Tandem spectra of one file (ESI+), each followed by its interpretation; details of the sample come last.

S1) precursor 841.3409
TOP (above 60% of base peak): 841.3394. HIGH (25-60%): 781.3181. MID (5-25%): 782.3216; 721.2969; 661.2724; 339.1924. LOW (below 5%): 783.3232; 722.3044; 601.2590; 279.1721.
Mass differences fit C2H4O2 to 781.3181, C6H12O6 to 661.2724. RT = 5.8 min

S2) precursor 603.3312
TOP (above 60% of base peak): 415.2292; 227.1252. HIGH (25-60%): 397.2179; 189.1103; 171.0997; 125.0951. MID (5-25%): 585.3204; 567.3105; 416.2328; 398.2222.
Mass differences fit H2O to 585.3204, 2 H2O to 567.3105. RT = 5.8 min

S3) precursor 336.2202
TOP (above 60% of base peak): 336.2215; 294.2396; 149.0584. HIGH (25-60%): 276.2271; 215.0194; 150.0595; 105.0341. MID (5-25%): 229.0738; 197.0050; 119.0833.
No annotation. RT = 5.9 min

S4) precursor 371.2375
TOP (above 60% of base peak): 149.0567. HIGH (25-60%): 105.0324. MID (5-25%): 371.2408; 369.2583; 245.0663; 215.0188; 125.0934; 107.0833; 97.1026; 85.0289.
By mass alone: 97.1026 C7H13+, 85.0289 C4H5O2+. RT = 6.2 min

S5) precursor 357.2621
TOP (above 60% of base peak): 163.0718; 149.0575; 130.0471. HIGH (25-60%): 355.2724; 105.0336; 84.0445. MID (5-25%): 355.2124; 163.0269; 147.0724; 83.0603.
By mass alone: 84.0445 C4H6NO+. Possible markers: 84.0445 (glutamate or glutamine fragment). RT = 6.3 min

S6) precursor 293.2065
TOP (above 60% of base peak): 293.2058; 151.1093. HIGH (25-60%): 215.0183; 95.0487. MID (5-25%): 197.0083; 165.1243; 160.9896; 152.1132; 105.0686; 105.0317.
Unknown. RT = 6.3 min

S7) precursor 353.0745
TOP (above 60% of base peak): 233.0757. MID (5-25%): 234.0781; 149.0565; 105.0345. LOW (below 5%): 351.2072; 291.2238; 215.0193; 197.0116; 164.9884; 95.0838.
Tentative formulas, best first: C13H13N4O8+ (75% of fragment height). RT = 6.2 min

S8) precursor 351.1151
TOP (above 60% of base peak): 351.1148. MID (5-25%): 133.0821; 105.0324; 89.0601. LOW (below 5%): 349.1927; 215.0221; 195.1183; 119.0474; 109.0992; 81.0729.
By mass alone: 89.0601 C4H9O2+. Possible markers: 89.0601 (polyethylene glycol unit). RT = 6.4 min

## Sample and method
Species: Homo sapiens
Mass spectrometer: maXis
Preparation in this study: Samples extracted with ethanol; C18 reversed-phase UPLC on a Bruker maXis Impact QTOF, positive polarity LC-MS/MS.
Method: C18 RP-UPLC maXis Impact positive mode
Material: feces
Clinical group: healthy late preterm infant
Tags: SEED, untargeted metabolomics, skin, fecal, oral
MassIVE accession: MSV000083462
